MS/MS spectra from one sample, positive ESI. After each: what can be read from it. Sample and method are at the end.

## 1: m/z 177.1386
strong (>30%): 134.096 [C9H12N+] 177.138 [precursor]
medium (5-30%): 93.070 [C7H9+] 95.086 [C7H11+] 107.085 [C8H11+] 119.049 121.101 [C9H13+]
weak (<5%): 58.066 [C3H8N+] 67.029 [C3H3N2+] 81.070 [C6H9+] 91.055 [C7H7+] 109.102 [C8H13+] 153.936
Call: Ion C11H17N2+, likely [M+H]+ of C11H16N2; structure open. It comes off at 6.0 min.
Possible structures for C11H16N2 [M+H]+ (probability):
- 1-(3-Methylphenyl)piperazine, Cc1cccc(N2CCNCC2)c1, p=10%
- 1-(4-methylphenyl)piperazine, Cc1ccc(N2CCNCC2)cc1, p=6%
- Ortho-Methylphenylpiperazine, Cc1ccccc1N1CCNCC1, p=4%
- other, p=80%

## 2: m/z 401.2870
strong (>30%): 115.037 [C3H8NaO3+] 401.287 [precursor]
weak (<5%): 309.241 383.329
Call: Ion formula probably C20H42NaO6+. It comes off at 6.0 min.

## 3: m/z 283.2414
strong (>30%): 283.242 [precursor]
medium (5-30%): 95.086 [C7H11+] 173.133 [C13H17+] 187.148 [C14H19+] 227.179 [C17H23+] 243.137
weak (<5%): 55.055 [C4H7+] 83.086 [C6H11+] 86.898 99.968 109.101 [C8H13+] 119.085 [C9H11+] 121.101 [C9H13+] 135.117 [C10H15+] 147.117 [C11H15+] 157.914 273.756
Call: Ion formula probably C21H31+. It comes off at 6.1 min.

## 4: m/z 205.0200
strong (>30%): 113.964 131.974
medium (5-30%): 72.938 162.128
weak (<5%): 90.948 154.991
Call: Reads as inorganic or metal-containing ion. It comes off at 5.9 min.

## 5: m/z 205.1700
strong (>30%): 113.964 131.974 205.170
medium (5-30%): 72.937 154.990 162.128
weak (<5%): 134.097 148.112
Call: Ion formula probably C13H21N2+. This spectrum alone may not be enough to confirm it. Much of the strong signal is not assigned to this ion. It comes off at 6.3 min.

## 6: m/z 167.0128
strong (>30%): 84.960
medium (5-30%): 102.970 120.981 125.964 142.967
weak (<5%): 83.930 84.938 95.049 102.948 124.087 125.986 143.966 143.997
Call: Reads as inorganic or metal-containing ion. It comes off at 5.9 min.

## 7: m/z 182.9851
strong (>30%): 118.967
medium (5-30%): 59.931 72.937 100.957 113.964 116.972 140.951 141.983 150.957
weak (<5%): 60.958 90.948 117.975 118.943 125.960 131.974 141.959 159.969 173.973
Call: Reads as inorganic or metal-containing ion. It comes off at 5.9 min.

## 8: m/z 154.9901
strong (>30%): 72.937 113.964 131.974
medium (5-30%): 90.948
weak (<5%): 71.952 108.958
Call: Reads as inorganic or metal-containing ion. It comes off at 6.0 min.

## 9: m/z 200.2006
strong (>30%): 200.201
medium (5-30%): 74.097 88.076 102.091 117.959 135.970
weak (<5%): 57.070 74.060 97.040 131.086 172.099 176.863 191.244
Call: Ion formula C12H26NO+; adduct and structure open. A better scan would help confirm this. It comes off at 6.0 min.

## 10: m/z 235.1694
strong (>30%): 235.168 [precursor]
medium (5-30%): 57.070 [C4H9+] 179.107 [C11H15O2+]
weak (<5%): 101.043 221.865
Call: Ion C15H23O2+, likely [M+H]+ of C15H22O2; structure open. It comes off at 6.3 min.
Possible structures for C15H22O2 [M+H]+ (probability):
- 3,5-Ditert-butyl-4-hydroxybenzaldehyde, CC(C)(C)c1cc(C=O)cc(C(C)(C)C)c1O, p=44%
- 3,5-Di-tert-butylsalicylaldehyde, CC(C)(C)c1cc(C=O)c(O)c(C(C)(C)C)c1, p=9%
- 1-(3-tert-butyl-4-hydroxy-5-propan-2-ylphenyl)ethanone, CC(=O)c1cc(C(C)C)c(O)c(C(C)(C)C)c1, p=5%
- other, p=42%

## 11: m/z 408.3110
strong (>30%): 337.252 [C24H33O+] 355.263 [C24H35O2+] 373.275 [C24H37O3+]
medium (5-30%): 147.116 [C11H15+] 213.164 [C16H21+] 319.242 [C24H31+] 338.256 356.266 408.310 [precursor]
weak (<5%): 59.039 81.070 81.951 105.070 107.085 [C8H11+] 109.067 121.100 131.085 145.102 157.103 185.133 187.147 211.149 219.839 225.164 227.181 374.276
Call: [M+NH4]+ of C24H38O4; probably 7alpha-hydroxy-3-oxo-5beta-cholan-24-oate, CC(CCC(=O)O)C1CCC2C3C(O)CC4CC(=O)CCC4(C)C3CCC12C or a near isomer. It comes off at 5.8 min.
Possible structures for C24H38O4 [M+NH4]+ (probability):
- 12alpha-hydroxy-3-oxo-5beta-cholan-24-oate, CC(CCC(=O)O)C1CCC2C3CCC4CC(=O)CCC4(C)C3CC(O)C12C, p=28%
- 7alpha-hydroxy-3-oxo-5beta-cholan-24-oate, CC(CCC(=O)O)C1CCC2C3C(O)CC4CC(=O)CCC4(C)C3CCC12C, p=21%
- CC(CCC(=O)O)C1CCC2C3CC(=O)C4CC(O)CCC4(C)C3CCC12C, p=3%
- other, p=48%

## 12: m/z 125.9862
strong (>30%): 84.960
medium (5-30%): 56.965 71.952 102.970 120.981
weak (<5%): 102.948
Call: Likely calcium adduct ion: CaC3H4NO2+. It comes off at 6.0 min.

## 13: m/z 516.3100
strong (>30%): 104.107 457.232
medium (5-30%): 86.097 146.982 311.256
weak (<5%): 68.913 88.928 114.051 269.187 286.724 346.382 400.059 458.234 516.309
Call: Fragments with one fitting formula: 104.107 C5H14NO+, 86.097 C5H12N+. Commonly read as 104.107 (choline), though other structures fit. It comes off at 5.8 min.

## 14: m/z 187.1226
strong (>30%): 187.123 [precursor]
medium (5-30%): 88.022 117.070 [C9H9+] 131.086 [C10H11+] 145.101 [C11H13+]
weak (<5%): 83.086 [C6H11+] 88.007 94.031 101.090 159.963
Call: Ion C12H15N2+, likely [M+H]+ of C12H14N2; structure open. A better scan would help confirm this. It comes off at 5.9 min.

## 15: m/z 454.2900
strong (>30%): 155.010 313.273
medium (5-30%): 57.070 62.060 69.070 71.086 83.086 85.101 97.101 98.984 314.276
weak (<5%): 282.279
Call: Fragments with one fitting formula: 97.101 C7H13+, 85.101 C6H13+, 83.086 C6H11+, 71.086 C5H11+, 69.070 C5H9+, 62.060 C2H8NO+, 57.070 C4H9+. It comes off at 6.2 min.

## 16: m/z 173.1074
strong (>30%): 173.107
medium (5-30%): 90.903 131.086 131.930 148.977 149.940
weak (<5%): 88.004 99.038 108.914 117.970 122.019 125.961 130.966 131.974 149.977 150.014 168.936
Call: Reads as inorganic or metal-containing ion. A better scan would help confirm this. It comes off at 6.1 min.

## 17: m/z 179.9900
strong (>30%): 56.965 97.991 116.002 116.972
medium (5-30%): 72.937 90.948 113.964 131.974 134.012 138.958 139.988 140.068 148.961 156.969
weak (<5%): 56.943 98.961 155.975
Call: Reads as inorganic or metal-containing ion. It comes off at 6.0 min.

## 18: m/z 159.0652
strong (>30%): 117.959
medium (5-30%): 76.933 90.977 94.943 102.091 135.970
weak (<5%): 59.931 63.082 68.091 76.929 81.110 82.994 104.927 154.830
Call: Reads as inorganic or metal-containing ion. It comes off at 6.2 min.

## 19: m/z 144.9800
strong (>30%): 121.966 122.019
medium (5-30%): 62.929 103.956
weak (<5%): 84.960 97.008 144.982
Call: Reads as inorganic or metal-containing ion. It comes off at 6.0 min.

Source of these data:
Source: Rattus norvegicus
Acquired on: Q Exactive
Study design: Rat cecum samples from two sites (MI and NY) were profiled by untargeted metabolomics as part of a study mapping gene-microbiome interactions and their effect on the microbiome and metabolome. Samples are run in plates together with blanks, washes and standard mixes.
Sample metadata: setting: site NY; method: C18 reverse phase, positive mode, Q Exactive; material: cecum; extract: 50% MeOH
Title: CMI - SEED - Cecum Metabolomics
